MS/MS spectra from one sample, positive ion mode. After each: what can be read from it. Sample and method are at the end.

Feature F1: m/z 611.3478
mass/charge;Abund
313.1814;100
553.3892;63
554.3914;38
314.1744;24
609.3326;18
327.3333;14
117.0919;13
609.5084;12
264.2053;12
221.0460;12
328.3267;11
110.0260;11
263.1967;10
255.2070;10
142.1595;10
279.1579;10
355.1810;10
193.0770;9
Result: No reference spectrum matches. No formula scored well. By mass alone: 142.1595 C9H20N+, 117.0919 C6H13O2+. tR 10.9 min.

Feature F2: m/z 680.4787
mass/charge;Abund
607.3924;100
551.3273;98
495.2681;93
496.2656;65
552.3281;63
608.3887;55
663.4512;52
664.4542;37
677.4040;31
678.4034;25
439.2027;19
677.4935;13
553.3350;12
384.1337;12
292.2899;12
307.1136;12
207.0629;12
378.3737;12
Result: Tentative composition C42H67NO4P+. tR 12.8 min.
Peak assignments: 307.1136 C23H15O+; 378.3737 C25H48NO+; 384.1337 C21H23NO4P+; 439.2027 C26H32O4P+; 495.2681 C30H40O4P+; 496.2656 C29H39NO4P+; 551.3273 C34H48O4P+; 552.3281 C33H47NO4P+; 607.3924 C38H56O4P+ (loss of C4H11N); 608.3887 C37H55NO4P+ (loss of C5H12); 663.4512 C42H64O4P+ (loss of NH3); 664.4542 C41H63NO4P+ (loss of CH4)

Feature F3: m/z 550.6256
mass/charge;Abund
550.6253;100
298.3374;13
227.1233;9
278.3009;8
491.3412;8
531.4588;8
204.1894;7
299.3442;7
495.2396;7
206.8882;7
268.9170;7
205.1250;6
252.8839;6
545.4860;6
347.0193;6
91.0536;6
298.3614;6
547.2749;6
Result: Tentative composition C38H80N+. A better scan would help confirm this. tR 12.5 min.

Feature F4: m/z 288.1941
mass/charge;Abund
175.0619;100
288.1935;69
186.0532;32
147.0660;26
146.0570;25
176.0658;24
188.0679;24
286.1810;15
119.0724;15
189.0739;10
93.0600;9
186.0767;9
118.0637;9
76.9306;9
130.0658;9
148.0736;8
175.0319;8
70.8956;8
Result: Tentative composition C18H26NO2+. tR 12.1 min.

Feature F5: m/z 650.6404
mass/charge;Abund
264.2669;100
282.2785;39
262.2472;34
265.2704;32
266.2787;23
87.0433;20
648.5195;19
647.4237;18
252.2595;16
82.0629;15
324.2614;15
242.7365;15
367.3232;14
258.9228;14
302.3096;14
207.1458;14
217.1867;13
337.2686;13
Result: A weak lead: Cer 42:1;O2, C42H83NO3, [M+H]+. Some main peaks are unassigned, so the spectrum may be mixed. tR 12.0 min.

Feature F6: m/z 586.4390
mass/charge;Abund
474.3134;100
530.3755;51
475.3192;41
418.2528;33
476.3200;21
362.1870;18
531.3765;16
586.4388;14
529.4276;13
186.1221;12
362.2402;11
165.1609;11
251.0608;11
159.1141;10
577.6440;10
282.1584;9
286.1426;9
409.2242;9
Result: Tentative composition C38H56N3O2+. A better scan would help confirm this. tR 11.7 min.
Peak assignments: 159.1141 C7H15N2O2+; 282.1584 C17H20N3O+; 362.1870 C22H24N3O2+; 474.3134 C30H40N3O2+; 530.3755 C34H48N3O2+ (loss of C4H8); 586.4388 precursor

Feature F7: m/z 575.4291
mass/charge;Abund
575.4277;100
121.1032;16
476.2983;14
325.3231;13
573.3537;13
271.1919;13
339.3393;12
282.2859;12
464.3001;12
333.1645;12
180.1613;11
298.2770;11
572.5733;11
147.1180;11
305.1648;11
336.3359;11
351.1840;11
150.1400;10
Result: Tentative composition C33H60NaO6+. A better scan would help confirm this. tR 11.7 min.

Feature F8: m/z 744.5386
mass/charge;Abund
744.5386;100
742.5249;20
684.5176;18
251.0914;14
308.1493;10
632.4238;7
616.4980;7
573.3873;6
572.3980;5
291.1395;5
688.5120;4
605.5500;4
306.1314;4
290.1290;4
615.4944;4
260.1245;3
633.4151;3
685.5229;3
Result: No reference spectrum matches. Tentative formulas, best first: C44H74NO8+ 0.26. Mass differences fit C2H4O2 to 684.5176, C5H7NO3 to 615.4944. tR 11.2 min.

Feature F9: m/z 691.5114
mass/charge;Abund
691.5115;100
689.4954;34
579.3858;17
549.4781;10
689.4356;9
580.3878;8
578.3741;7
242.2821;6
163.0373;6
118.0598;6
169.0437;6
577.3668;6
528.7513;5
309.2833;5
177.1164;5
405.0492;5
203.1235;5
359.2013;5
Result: Tentative composition C39H72NaO8+. This ion alone may not settle the call. tR 12.3 min.

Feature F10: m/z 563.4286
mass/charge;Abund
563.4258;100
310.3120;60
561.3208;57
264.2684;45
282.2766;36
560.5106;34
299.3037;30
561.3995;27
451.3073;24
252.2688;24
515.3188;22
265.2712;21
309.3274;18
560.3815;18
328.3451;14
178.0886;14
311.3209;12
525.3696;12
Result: Tentative composition C29H59N2O8+. A better scan would help confirm this. tR 11.4 min.

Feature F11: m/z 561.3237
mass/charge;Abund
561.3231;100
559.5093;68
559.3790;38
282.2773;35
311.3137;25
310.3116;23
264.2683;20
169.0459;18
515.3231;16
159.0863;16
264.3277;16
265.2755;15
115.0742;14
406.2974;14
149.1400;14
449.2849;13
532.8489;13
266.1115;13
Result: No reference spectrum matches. No formula scored well. By mass alone: 149.1400 C5H17N4O+. tR 11.6 min.

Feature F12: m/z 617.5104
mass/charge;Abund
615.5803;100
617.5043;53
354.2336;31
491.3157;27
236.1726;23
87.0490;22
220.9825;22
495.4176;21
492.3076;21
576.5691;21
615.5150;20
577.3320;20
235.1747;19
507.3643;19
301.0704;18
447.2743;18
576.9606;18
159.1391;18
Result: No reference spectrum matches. No formula scored well. By mass alone: 159.1391 C9H19O2+. tR 13.1 min.

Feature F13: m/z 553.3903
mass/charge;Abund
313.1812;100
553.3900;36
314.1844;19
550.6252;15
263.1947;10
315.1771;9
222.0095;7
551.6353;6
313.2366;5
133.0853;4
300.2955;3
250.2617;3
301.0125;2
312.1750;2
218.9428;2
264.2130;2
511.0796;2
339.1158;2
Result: Tentative composition C30H58NaO5S+. tR 10.9 min.
Chance of each structure for C30H58O5S [M+Na]+: Didodecyl 3,3'-sulphinylbispropionate, CCCCCCCCCCCCOC(=O)CC[S+]([O-])CCC(=O)OCCCCCCCCCCCC (0.37); other (0.63)

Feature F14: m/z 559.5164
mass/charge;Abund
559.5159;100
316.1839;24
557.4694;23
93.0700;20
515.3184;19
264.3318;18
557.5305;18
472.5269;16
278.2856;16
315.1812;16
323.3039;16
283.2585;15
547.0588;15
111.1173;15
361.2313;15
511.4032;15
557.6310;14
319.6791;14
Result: Tentative composition C34H68N2NaO2+. This ion alone may not settle the call. Some main peaks are unassigned, so the spectrum may be mixed. tR 11.0 min.

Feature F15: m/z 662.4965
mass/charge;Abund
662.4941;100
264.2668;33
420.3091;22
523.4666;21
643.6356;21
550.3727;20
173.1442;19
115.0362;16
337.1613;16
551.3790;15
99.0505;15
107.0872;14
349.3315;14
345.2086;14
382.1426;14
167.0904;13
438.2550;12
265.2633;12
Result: Tentative composition C37H69NNaO7+. This ion alone may not settle the call. tR 11.0 min.
Peak assignments: 115.0362 C3H8NaO3+; 167.0904 C6H15O5+; 523.4666 C31H64NaO4+; 550.3727 C29H53NNaO7+; 662.4941 precursor

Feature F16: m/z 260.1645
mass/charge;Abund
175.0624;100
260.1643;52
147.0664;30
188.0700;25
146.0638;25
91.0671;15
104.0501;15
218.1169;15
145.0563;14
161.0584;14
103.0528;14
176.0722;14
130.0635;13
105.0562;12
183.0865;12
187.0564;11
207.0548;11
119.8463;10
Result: [M+H]+ of C16H21NO2; best candidate, uncertain: 2-heptyl-3-hydroxy-4(1H)-Quinolone, CCCCCCCc1nc2ccccc2c(O)c1O. Likely class: Quinolines and derivatives. tR 12.9 min.
Chance of each structure for C16H21NO2 [M+H]+: 2-heptyl-3-hydroxy-4(1H)-Quinolone, CCCCCCCc1nc2ccccc2c(O)c1O (0.54); other (0.46)
Peak assignments: 104.0501 C7H6N+; 161.0584 C10H9O2+ (loss of C6H13N); 176.0722 C10H10NO2+ (loss of C6H12); 188.0700 C11H10NO2+ (loss of C5H12); 218.1169 C13H16NO2+ (loss of C3H6); 260.1643 precursor

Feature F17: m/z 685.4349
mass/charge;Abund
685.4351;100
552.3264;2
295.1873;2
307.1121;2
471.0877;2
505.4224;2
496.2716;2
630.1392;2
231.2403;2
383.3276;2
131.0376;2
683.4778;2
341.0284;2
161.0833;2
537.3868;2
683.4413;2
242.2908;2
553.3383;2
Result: Composition C42H63NaO4P+; not identified further. This ion alone may not settle the call. tR 12.8 min.

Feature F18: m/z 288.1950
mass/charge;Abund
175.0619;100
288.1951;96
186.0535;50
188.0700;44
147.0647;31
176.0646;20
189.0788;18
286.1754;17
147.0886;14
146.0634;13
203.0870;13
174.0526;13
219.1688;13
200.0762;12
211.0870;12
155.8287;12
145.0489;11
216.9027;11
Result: Composition C18H26NO2+; not identified further. Some main peaks are unassigned, so the spectrum may be mixed. tR 12.6 min.

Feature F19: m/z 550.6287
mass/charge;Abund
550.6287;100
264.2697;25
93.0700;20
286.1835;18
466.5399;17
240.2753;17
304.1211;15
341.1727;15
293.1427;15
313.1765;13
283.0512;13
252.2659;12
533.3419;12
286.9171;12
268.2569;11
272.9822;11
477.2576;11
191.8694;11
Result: Tentative composition C38H80N+. Some main peaks are unassigned, so the spectrum may be mixed. tR 12.0 min.

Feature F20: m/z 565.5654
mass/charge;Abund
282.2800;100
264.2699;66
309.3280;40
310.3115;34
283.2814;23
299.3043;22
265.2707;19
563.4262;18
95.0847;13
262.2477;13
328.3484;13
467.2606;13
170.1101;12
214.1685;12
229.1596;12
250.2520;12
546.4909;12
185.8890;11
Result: [M+H]+ of C36H72N2O2; a weak lead is N-[2-(hexadecanoylamino)ethyl]octadecanamide, CCCCCCCCCCCCCCCCCC(=O)NCCNC(=O)CCCCCCCCCCCCCCC or something close to it. A better scan would help confirm this. tR 11.5 min.
Chance of each structure for C36H72N2O2 [M+H]+: N-[2-(hexadecanoylamino)ethyl]octadecanamide, CCCCCCCCCCCCCCCCCC(=O)NCCNC(=O)CCCCCCCCCCCCCCC (0.60); other (0.40)
Peak assignments: 95.0847 C7H11+; 250.2520 C17H32N+; 264.2699 C18H34N+; 282.2800 C18H36NO+; 299.3043 C18H39N2O+; 309.3280 C20H41N2+; 310.3115 C20H40NO+

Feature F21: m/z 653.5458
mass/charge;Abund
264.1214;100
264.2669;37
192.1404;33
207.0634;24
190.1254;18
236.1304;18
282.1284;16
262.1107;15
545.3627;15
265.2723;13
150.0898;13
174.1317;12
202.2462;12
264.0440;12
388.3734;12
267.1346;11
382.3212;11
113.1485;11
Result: Tentative composition C38H73N2O6+. This ion alone may not settle the call. tR 11.4 min.
Peak assignments: 264.1214 C14H18NO4+; 264.2669 C18H34N+; 267.1346 C13H19N2O4+

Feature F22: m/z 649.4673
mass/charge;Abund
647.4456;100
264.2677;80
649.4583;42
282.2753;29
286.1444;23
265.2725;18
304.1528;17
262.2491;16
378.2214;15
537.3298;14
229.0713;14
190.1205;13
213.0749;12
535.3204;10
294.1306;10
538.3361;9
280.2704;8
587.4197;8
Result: Tentative composition C36H66NaO8+. This ion alone may not settle the call. tR 11.1 min.

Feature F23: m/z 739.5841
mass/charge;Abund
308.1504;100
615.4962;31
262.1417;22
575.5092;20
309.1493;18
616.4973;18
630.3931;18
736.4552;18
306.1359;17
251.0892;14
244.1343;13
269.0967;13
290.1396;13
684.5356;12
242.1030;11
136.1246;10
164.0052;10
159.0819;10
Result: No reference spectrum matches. Tentative formulas, best first: C42H79N2O8+ 0.10. tR 11.2 min.

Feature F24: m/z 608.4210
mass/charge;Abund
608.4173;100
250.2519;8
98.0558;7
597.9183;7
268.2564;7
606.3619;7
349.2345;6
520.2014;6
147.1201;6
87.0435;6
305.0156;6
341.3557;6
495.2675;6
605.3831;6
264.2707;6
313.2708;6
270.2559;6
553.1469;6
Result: Tentative composition C38H55N3NaO2+. This ion alone may not settle the call. tR 11.7 min.

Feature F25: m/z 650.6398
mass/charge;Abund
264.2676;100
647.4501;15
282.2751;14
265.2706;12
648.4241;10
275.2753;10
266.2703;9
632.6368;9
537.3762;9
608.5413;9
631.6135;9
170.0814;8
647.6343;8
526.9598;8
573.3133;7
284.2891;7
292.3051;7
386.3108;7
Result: C42H84NO3+; most likely C42H83NO3 as [M+H]+. No structure assigned. Likely class: Sphingolipids. A better scan would help confirm this. tR 12.7 min.
Peak assignments: 264.2676 C18H34N+; 275.2753 C20H35+; 632.6368 C42H82NO2+ (loss of H2O)

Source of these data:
Organism listed for the study: Homo sapiens
MS platform: maXis
Preparation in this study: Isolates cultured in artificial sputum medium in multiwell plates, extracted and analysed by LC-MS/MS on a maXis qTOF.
Material: culture
Medium: artificial sputum medium
Dataset: CF Strains ASM Media
Keywords: Cystic Fibrosis, isolates, pathogen
